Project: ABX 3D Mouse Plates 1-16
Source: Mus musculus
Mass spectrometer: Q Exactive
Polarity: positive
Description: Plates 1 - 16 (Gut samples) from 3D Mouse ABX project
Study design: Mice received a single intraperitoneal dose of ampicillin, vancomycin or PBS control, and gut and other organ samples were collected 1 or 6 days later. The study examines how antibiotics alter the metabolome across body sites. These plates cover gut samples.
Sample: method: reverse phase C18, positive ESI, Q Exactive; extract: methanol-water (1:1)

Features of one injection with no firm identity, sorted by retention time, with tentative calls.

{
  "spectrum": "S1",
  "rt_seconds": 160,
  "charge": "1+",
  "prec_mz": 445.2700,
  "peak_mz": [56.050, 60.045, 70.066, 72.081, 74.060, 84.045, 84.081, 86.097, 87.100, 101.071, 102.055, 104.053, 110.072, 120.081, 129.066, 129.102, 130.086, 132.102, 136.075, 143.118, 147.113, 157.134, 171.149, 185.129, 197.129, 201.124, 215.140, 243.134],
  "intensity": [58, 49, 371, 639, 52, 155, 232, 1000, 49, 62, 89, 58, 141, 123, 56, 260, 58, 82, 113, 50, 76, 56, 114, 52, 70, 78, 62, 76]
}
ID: Candidate ion formulas, none certain: C25H37N2O5+ 0.72. Assuming C25H37N2O5+: main product ions: 243.134 C11H19N2O4+, 215.140 C10H19N2O3+, 201.124 C9H17N2O3+, 197.129 C10H17N2O2+, 185.129 C9H17N2O2+, 171.149 C9H19N2O+, 157.134 C8H17N2O+, 147.113 C6H15N2O2+, 143.118 C7H15N2O+, 136.075 C8H10NO+, 132.102 C6H14NO2+, 130.086 C6H12NO2+, 129.066 C5H9N2O2+, 120.081 C8H10N+, 102.055 C4H8NO2+, 101.071 C4H9N2O+, 86.097 C5H12N+, 84.081 C5H10N+, 84.045 C4H6NO+, 74.060 C3H8NO+, 72.081 C4H10N+, 70.066 C4H8N+, 60.045 C2H6NO+, 56.050 C3H6N+. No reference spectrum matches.

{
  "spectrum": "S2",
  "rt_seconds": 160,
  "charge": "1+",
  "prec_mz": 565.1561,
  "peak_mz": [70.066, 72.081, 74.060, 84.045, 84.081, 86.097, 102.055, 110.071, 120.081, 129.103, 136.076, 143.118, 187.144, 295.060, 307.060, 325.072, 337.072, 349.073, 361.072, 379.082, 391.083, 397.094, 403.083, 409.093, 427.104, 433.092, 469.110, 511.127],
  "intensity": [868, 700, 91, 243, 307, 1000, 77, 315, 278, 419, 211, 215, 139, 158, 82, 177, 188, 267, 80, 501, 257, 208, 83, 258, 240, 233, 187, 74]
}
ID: Low-mass fragments fit 143.118 C7H15N2O+, 136.076 C8H10NO+, 120.081 C8H10N+, 110.071 C5H8N3+, 102.055 C4H8NO2+, 86.097 C5H12N+, 84.081 C5H10N+, 84.045 C4H6NO+, 74.060 C3H8NO+, 72.081 C4H10N+, 70.066 C4H8N+. Commonly read as 136.076 (tyrosine immonium), 120.081 (phenylalanine immonium), 110.071 (histidine immonium), though other structures fit. No confident formula. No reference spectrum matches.

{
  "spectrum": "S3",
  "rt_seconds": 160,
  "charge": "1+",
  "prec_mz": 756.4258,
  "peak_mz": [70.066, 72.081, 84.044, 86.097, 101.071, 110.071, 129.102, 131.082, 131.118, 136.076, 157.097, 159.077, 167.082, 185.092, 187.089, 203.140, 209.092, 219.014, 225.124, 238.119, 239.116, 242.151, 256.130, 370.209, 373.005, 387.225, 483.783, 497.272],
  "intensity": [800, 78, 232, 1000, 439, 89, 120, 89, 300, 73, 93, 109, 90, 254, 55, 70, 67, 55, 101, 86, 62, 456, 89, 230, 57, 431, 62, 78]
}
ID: Ion C33H58N9O11+, likely [M+H]+ of C33H57N9O11; structure open. Likely class: Polypeptides. Estimated probability 0.88.
Assigned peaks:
- 256.130 = C11H18N3O4+
- 242.151 = C11H20N3O3+
- 238.119 = C11H16N3O3+
- 225.124 = C11H17N2O3+
- 219.014 = C7H7O8+
- 209.092 = C10H13N2O3+
- 203.140 = C9H19N2O3+
- 185.092 = C8H13N2O3+
- 167.082 = C8H11N2O2+
- 159.077 = C6H11N2O3+
- 157.097 = C7H13N2O2+
- 136.076 = C8H10NO+
- 131.118 = C6H15N2O+
- 131.082 = C5H11N2O2+
- 110.071 = C5H8N3+
- 101.071 = C4H9N2O+
- 86.097 = C5H12N+
- 84.044 = C4H6NO+
- 72.081 = C4H10N+
- 70.066 = C4H8N+

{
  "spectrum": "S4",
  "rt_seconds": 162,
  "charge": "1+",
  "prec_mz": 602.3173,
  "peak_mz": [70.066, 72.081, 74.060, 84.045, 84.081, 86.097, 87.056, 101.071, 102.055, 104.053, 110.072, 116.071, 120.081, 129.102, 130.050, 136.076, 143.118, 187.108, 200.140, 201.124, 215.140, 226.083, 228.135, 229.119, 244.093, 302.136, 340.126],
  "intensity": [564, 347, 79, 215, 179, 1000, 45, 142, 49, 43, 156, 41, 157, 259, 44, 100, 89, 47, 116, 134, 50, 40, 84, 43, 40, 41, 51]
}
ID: Best ion formula, uncertain: C25H44N7O10+. This scan alone may not settle the call. Estimated probability 0.72.
Assigned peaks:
- 340.126 = C13H18N5O6+
- 244.093 = C9H14N3O5+
- 228.135 = C10H18N3O3+
- 226.083 = C9H12N3O4+
- 215.140 = C10H19N2O3+
- 201.124 = C9H17N2O3+
- 200.140 = C9H18N3O2+
- 187.108 = C8H15N2O3+
- 143.118 = C7H15N2O+
- 136.076 = C8H10NO+
- 130.050 = C5H8NO3+
- 120.081 = C8H10N+
- 116.071 = C5H10NO2+
- 110.072 = C5H8N3+
- 102.055 = C4H8NO2+
- 101.071 = C4H9N2O+
- 87.056 = C3H7N2O+
- 86.097 = C5H12N+
- 84.081 = C5H10N+
- 84.045 = C4H6NO+
- 74.060 = C3H8NO+
- 72.081 = C4H10N+
- 70.066 = C4H8N+

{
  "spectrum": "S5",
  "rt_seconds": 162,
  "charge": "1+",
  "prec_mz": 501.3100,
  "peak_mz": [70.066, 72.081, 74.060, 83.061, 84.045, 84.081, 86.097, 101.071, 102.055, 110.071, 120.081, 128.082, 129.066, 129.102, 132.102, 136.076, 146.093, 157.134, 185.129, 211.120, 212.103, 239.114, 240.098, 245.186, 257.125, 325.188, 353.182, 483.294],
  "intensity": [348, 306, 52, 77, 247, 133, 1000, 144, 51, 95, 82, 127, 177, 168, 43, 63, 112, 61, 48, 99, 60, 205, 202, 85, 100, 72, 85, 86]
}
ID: Low-mass fragments fit 157.134 C8H17N2O+, 146.093 C5H12N3O2+, 136.076 C8H10NO+, 129.066 C5H9N2O2+, 128.082 C5H10N3O+, 120.081 C8H10N+, 110.071 C5H8N3+, 102.055 C4H8NO2+, 101.071 C4H9N2O+, 86.097 C5H12N+, 84.081 C5H10N+, 84.045 C4H6NO+, 83.061 C4H7N2+, 74.060 C3H8NO+, 72.081 C4H10N+, 70.066 C4H8N+. Commonly read as 86.097 (leucine or isoleucine immonium), 84.045 (glutamate or glutamine fragment), 70.066 (proline immonium), though other structures fit. No confident formula. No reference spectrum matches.

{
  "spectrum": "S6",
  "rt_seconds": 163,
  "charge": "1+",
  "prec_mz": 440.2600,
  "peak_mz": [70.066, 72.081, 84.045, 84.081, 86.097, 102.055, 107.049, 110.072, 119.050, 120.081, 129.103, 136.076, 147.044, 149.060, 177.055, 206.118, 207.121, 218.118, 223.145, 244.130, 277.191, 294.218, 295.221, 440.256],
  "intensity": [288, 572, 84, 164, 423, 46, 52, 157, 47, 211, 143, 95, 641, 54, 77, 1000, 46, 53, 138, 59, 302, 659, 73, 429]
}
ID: Low-mass fragments fit 136.076 C8H10NO+, 120.081 C8H10N+, 110.072 C5H8N3+, 107.049 C7H7O+, 86.097 C5H12N+, 84.081 C5H10N+, 84.045 C4H6NO+, 72.081 C4H10N+, 70.066 C4H8N+. Commonly read as 120.081 (phenylalanine immonium), 110.072 (histidine immonium), 86.097 (leucine or isoleucine immonium), though other structures fit. No confident formula. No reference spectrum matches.

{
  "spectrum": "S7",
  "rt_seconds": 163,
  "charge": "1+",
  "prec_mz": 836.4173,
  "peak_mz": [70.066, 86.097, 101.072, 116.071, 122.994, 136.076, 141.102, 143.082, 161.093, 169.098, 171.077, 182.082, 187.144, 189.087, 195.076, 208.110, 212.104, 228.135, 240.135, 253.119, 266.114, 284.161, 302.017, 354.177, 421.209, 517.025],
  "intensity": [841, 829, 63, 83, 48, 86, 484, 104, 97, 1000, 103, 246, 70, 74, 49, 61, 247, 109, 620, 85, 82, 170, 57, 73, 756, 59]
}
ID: Ion C37H58N9O13+, likely [M+H]+ of C37H57N9O13; structure open. Likely class: Carboxylic acids and derivatives. Estimated probability 0.89.
Assigned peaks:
- 284.161 = C13H22N3O4+
- 266.114 = C12H16N3O4+
- 240.135 = C11H18N3O3+
- 228.135 = C10H18N3O3+
- 212.104 = C9H14N3O3+
- 195.076 = C9H11N2O3+
- 189.087 = C7H13N2O4+
- 187.144 = C9H19N2O2+
- 182.082 = C9H12NO3+
- 171.077 = C7H11N2O3+
- 169.098 = C8H13N2O2+
- 161.093 = C6H13N2O3+
- 143.082 = C6H11N2O2+
- 141.102 = C7H13N2O+
- 136.076 = C8H10NO+
- 116.071 = C5H10NO2+
- 101.072 = C4H9N2O+
- 86.097 = C5H12N+
- 70.066 = C4H8N+
Structure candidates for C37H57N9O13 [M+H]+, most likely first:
- CC(C)CC(NC(=O)C(NC(=O)C(N)CO)C(C)O)C(=O)NC(CC(N)=O)C(=O)N1CCCC1C(=O)NC(C)C(=O)NC(C)C(=O)NC(Cc1ccc(O)cc1)C(=O)O (in silico) (0.17)
- not listed (0.83)

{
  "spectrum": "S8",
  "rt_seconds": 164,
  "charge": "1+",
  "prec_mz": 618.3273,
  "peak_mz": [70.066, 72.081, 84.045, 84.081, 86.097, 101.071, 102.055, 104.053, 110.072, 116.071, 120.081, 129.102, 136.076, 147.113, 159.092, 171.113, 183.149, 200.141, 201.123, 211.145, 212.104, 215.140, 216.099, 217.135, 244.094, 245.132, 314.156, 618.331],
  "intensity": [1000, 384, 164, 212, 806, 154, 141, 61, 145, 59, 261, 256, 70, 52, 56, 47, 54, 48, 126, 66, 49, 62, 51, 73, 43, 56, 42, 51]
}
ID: Ion C29H44N7O8+, likely [M+H]+ of C29H43N7O8; structure open. This scan alone may not settle the call. Estimated probability 0.71.
Assigned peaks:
- 618.331 = C29H44N7O8+ precursor
- 215.140 = C10H19N2O3+
- 212.104 = C9H14N3O3+
- 211.145 = C11H19N2O2+
- 201.123 = C9H17N2O3+
- 183.149 = C10H19N2O+
- 171.113 = C8H15N2O2+
- 159.092 = C10H11N2+
- 147.113 = C6H15N2O2+
- 136.076 = C8H10NO+
- 120.081 = C8H10N+
- 116.071 = C5H10NO2+
- 110.072 = C5H8N3+
- 102.055 = C4H8NO2+
- 101.071 = C4H9N2O+
- 86.097 = C5H12N+
- 84.081 = C5H10N+
- 84.045 = C4H6NO+
- 72.081 = C4H10N+
- 70.066 = C4H8N+

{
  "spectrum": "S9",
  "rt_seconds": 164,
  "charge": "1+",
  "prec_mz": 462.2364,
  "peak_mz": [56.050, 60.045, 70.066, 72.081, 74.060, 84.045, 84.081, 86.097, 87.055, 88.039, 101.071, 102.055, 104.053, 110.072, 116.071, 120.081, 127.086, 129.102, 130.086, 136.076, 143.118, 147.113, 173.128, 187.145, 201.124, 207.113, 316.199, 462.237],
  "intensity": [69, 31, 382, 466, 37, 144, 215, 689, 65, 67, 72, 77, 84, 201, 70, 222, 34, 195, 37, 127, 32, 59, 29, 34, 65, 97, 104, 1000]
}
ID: Ion C25H33N3NaO4+, likely [M+Na]+ of C25H33N3O4; structure open. This ion alone may not settle the call. Estimated probability 0.79.
Assigned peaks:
- 462.237 = C25H33N3NaO4+ precursor
- 316.199 = C16H27N3NaO2+ loss of C9H6O2
- 207.113 = C11H15N2O2+
- 201.124 = C9H17N2O3+
- 187.145 = C9H19N2O2+
- 173.128 = C8H17N2O2+
- 147.113 = C6H15N2O2+
- 143.118 = C7H15N2O+
- 136.076 = C8H10NO+
- 130.086 = C6H12NO2+
- 127.086 = C6H11N2O+
- 120.081 = C8H10N+
- 116.071 = C5H10NO2+
- 110.072 = C5H8N3+
- 102.055 = C4H8NO2+
- 101.071 = C4H9N2O+
- 88.039 = C3H6NO2+
- 87.055 = C3H7N2O+
- 86.097 = C5H12N+
- 84.081 = C5H10N+
- 84.045 = C4H6NO+
- 74.060 = C3H8NO+
- 72.081 = C4H10N+
- 70.066 = C4H8N+
- 60.045 = C2H6NO+
- 56.050 = C3H6N+

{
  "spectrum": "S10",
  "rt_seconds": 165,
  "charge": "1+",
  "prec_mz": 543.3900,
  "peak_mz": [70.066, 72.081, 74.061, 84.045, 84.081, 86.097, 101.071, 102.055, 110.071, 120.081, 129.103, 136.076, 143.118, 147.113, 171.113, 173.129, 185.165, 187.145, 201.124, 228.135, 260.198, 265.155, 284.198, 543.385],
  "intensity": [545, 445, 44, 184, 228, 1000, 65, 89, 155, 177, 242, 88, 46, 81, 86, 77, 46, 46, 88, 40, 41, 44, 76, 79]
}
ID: Low-mass fragments fit 173.129 C8H17N2O2+, 171.113 C8H15N2O2+, 147.113 C6H15N2O2+, 136.076 C8H10NO+, 120.081 C8H10N+, 110.071 C5H8N3+, 102.055 C4H8NO2+, 101.071 C4H9N2O+, 86.097 C5H12N+, 84.081 C5H10N+, 84.045 C4H6NO+, 72.081 C4H10N+, 70.066 C4H8N+. Commonly read as 120.081 (phenylalanine immonium), 110.071 (histidine immonium), 86.097 (leucine or isoleucine immonium), though other structures fit. Candidate ion formulas, none certain: C31H51N4O4+ 0.15. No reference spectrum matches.

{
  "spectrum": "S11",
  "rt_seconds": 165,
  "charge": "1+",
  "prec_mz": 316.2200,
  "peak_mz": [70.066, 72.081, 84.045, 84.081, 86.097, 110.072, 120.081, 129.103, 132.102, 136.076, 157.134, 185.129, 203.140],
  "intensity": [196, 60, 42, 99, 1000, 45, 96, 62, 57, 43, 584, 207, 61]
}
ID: Low-mass fragments fit 132.102 C6H14NO2+, 86.097 C5H12N+, 84.081 C5H10N+, 72.081 C4H10N+, 70.066 C4H8N+. Commonly read as 86.097 (leucine or isoleucine immonium), 70.066 (proline immonium), though other structures fit. No confident formula. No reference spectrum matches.

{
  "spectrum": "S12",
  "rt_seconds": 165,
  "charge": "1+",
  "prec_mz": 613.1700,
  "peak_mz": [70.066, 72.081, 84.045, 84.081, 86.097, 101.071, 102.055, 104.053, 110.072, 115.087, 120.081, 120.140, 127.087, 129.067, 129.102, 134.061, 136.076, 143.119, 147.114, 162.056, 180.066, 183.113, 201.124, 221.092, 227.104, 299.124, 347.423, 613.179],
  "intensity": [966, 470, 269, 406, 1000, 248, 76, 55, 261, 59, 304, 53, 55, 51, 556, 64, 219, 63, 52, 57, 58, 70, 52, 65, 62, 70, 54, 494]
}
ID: Low-mass fragments fit 143.119 C7H15N2O+, 136.076 C8H10NO+, 129.067 C5H9N2O2+, 127.087 C6H11N2O+, 120.081 C8H10N+, 115.087 C5H11N2O+, 110.072 C5H8N3+, 102.055 C4H8NO2+, 101.071 C4H9N2O+, 86.097 C5H12N+, 84.081 C5H10N+, 84.045 C4H6NO+, 72.081 C4H10N+, 70.066 C4H8N+. Commonly read as 136.076 (tyrosine immonium), 120.081 (phenylalanine immonium), 110.072 (histidine immonium), though other structures fit. No confident formula. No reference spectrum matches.

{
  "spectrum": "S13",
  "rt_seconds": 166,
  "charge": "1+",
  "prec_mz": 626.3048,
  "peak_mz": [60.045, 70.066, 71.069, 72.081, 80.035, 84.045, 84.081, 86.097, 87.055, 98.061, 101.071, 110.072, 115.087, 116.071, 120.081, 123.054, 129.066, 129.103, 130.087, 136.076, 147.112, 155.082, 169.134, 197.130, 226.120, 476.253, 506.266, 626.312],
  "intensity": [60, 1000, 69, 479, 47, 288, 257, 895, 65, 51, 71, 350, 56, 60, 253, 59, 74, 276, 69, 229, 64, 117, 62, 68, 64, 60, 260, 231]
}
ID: Low-mass fragments fit 155.082 C7H11N2O2+, 136.076 C8H10NO+, 130.087 C6H12NO2+, 129.066 C5H9N2O2+, 120.081 C8H10N+, 116.071 C5H10NO2+, 115.087 C5H11N2O+, 110.072 C5H8N3+, 101.071 C4H9N2O+, 98.061 C5H8NO+, 87.055 C3H7N2O+, 86.097 C5H12N+, 84.081 C5H10N+, 84.045 C4H6NO+, 72.081 C4H10N+, 70.066 C4H8N+, 60.045 C2H6NO+. Commonly read as 136.076 (tyrosine immonium), 120.081 (phenylalanine immonium), 110.072 (histidine immonium), though other structures fit. No confident formula. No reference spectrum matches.

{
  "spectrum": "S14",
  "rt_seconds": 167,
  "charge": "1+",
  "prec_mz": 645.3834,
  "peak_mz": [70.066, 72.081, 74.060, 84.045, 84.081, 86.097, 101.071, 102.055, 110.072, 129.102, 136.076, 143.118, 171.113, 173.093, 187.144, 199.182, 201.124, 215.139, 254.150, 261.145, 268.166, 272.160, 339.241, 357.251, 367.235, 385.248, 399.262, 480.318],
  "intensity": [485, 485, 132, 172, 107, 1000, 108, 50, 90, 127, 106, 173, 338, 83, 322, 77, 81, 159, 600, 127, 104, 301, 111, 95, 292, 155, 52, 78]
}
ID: Ion C29H53N6O10+, likely [M+H]+ of C29H52N6O10; structure open. Estimated probability 0.77.
Assigned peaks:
- 399.262 = C19H35N4O5+
- 385.248 = C20H35NO6+•
- 357.251 = C17H33N4O4+
- 339.241 = C17H31N4O3+
- 272.160 = C12H22N3O4+
- 268.166 = C13H22N3O3+
- 261.145 = C11H21N2O5+
- 254.150 = C12H20N3O3+
- 215.139 = C10H19N2O3+
- 201.124 = C9H17N2O3+
- 199.182 = C11H23N2O+
- 187.144 = C9H19N2O2+
- 173.093 = C7H13N2O3+
- 171.113 = C8H15N2O2+
- 143.118 = C7H15N2O+
- 136.076 = C8H10NO+
- 110.072 = C5H8N3+
- 102.055 = C4H8NO2+
- 101.071 = C4H9N2O+
- 86.097 = C5H12N+
- 84.081 = C5H10N+
- 84.045 = C4H6NO+
- 74.060 = C3H8NO+
- 72.081 = C4H10N+
- 70.066 = C4H8N+

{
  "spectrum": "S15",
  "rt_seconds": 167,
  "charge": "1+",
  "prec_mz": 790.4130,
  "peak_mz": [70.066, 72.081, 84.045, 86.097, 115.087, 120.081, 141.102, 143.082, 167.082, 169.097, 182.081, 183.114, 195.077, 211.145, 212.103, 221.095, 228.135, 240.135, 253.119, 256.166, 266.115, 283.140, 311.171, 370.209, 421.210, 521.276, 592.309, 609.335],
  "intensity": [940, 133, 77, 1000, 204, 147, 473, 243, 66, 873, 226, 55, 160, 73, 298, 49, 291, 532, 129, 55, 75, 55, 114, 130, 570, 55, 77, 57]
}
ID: Best ion formula, uncertain: C36H56N9O11+. Estimated probability 0.69.
Assigned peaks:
- 609.335 = C27H45N8O8+ loss of C9H11NO3
- 592.309 = C27H42N7O8+ loss of C9H14N2O3
- 256.166 = C12H22N3O3+
- 253.119 = C12H17N2O4+
- 240.135 = C11H18N3O3+
- 228.135 = C10H18N3O3+
- 212.103 = C9H14N3O3+
- 211.145 = C11H19N2O2+
- 195.077 = C9H11N2O3+
- 183.114 = C9H15N2O2+
- 182.081 = C9H12NO3+
- 169.097 = C8H13N2O2+
- 167.082 = C8H11N2O2+
- 143.082 = C6H11N2O2+
- 141.102 = C7H13N2O+
- 120.081 = C8H10N+
- 115.087 = C5H11N2O+
- 86.097 = C5H12N+
- 84.045 = C4H6NO+
- 72.081 = C4H10N+
- 70.066 = C4H8N+

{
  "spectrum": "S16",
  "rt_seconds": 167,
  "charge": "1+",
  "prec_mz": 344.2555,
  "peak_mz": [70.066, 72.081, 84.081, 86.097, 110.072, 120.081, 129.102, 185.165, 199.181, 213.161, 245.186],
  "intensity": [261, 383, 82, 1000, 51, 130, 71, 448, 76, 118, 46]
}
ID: [M+H]+ of C17H33N3O4; a weak lead is Val-Leu-Ile, CCC(C)C(NC(=O)C(CC(C)C)NC(=O)C(N)C(C)C)C(=O)O or something close to it. Likely class: Polypeptides. Estimated probability 0.51.
Assigned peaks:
- 245.186 = C12H25N2O3+ loss of C5H9NO
- 213.161 = C11H21N2O2+ loss of C6H13NO2
- 199.181 = C11H23N2O+ loss of C6H11NO3
- 185.165 = C10H21N2O+ loss of C7H13NO3
- 120.081 = C8H10N+
- 110.072 = C5H8N3+
- 86.097 = C5H12N+
- 84.081 = C5H10N+
- 72.081 = C4H10N+
- 70.066 = C4H8N+
Structure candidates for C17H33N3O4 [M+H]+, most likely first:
- Val-Ile-Ile, CCC(C)C(NC(=O)C(NC(=O)C(N)C(C)C)C(C)CC)C(=O)O (0.06)
- Val-Ile-Leu, CCC(C)C(NC(=O)C(N)C(C)C)C(=O)NC(CC(C)C)C(=O)O (0.04)
- Val-Leu-Ile, CCC(C)C(NC(=O)C(CC(C)C)NC(=O)C(N)C(C)C)C(=O)O (0.03)
- not listed (0.87)

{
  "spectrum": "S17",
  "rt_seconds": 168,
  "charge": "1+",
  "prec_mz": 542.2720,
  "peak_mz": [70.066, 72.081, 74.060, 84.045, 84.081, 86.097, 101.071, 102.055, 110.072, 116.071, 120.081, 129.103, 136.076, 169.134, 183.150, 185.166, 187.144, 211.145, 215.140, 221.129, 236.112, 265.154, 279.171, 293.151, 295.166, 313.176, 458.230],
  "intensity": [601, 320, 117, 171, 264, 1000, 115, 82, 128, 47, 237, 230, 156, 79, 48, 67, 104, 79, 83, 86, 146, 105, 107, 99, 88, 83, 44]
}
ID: Ion C25H40N3O10+, likely [M+H]+ of C25H39N3O10; structure open. Likely class: Carboxylic acids and derivatives. Estimated probability 0.88.
Assigned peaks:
- 458.230 = C24H32N3O6+ loss of CH8O4
- 313.176 = C15H25N2O5+
- 295.166 = C15H23N2O4+
- 293.151 = C15H21N2O4+
- 279.171 = C15H23N2O3+
- 265.154 = C14H21N2O3+
- 236.112 = C9H18NO6+
- 221.129 = C12H17N2O2+
- 211.145 = C11H19N2O2+
- 187.144 = C9H19N2O2+
- 185.166 = C10H21N2O+
- 183.150 = C10H19N2O+
- 169.134 = C9H17N2O+
- 136.076 = C8H10NO+
- 120.081 = C8H10N+
- 116.071 = C5H10NO2+
- 110.072 = C5H8N3+
- 102.055 = C4H8NO2+
- 101.071 = C4H9N2O+
- 86.097 = C5H12N+
- 84.081 = C5H10N+
- 84.045 = C4H6NO+
- 74.060 = C3H8NO+
- 72.081 = C4H10N+
- 70.066 = C4H8N+
Structure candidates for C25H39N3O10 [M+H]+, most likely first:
- CCC(C)C(NC(=O)C(NCC(=O)C(O)C(O)C(O)CO)C(C)O)C(=O)NC(Cc1ccccc1)C(=O)O (in silico) (0.17)
- not listed (0.83)

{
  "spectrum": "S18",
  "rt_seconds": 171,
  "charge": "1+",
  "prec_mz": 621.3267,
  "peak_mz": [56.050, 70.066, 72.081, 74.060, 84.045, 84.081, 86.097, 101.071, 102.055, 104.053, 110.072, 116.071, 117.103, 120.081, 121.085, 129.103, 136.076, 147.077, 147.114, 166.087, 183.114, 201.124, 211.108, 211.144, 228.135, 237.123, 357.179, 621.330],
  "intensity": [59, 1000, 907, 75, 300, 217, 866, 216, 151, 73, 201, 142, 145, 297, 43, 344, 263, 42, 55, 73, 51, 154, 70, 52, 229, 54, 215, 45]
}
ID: Ion C26H49N6O9S+, likely [M+H]+ of C26H48N6O9S; structure open. Likely class: Carboxylic acids and derivatives. This scan alone may not settle the call. Estimated probability 0.85.
Assigned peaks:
- 621.330 = C26H49N6O9S+ precursor
- 357.179 = C15H25N4O6+
- 237.123 = C12H17N2O3+
- 228.135 = C10H18N3O3+
- 211.144 = C11H19N2O2+
- 211.108 = C10H15N2O3+
- 201.124 = C9H17N2O3+
- 183.114 = C9H15N2O2+
- 166.087 = C9H12NO2+
- 147.114 = C6H15N2O2+
- 147.077 = C5H11N2O3+
- 136.076 = C8H10NO+
- 120.081 = C8H10N+
- 117.103 = C5H13N2O+
- 116.071 = C5H10NO2+
- 110.072 = C5H8N3+
- 104.053 = C4H10NS+
- 102.055 = C4H8NO2+
- 101.071 = C4H9N2O+
- 86.097 = C5H12N+
- 84.081 = C5H10N+
- 84.045 = C4H6NO+
- 74.060 = C3H8NO+
- 72.081 = C4H10N+
- 70.066 = C4H8N+
- 56.050 = C3H6N+

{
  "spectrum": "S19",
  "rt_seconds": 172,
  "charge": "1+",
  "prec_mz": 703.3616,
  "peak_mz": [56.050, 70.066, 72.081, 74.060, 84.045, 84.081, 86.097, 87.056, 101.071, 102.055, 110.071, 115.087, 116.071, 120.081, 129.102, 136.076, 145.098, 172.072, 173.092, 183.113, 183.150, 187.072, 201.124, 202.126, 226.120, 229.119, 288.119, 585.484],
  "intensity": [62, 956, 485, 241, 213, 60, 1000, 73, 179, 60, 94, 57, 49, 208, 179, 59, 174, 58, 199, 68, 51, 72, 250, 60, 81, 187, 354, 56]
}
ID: Low-mass fragments fit 173.092 C7H13N2O3+, 172.072 C6H10N3O3+, 145.098 C6H13N2O2+, 120.081 C8H10N+, 115.087 C5H11N2O+, 110.071 C5H8N3+, 102.055 C4H8NO2+, 101.071 C4H9N2O+, 87.056 C3H7N2O+, 86.097 C5H12N+, 84.081 C5H10N+, 84.045 C4H6NO+, 74.060 C3H8NO+, 72.081 C4H10N+, 70.066 C4H8N+, 56.050 C3H6N+. Commonly read as 120.081 (phenylalanine immonium), 86.097 (leucine or isoleucine immonium), 84.045 (glutamate or glutamine fragment), though other structures fit. No confident formula. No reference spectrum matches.
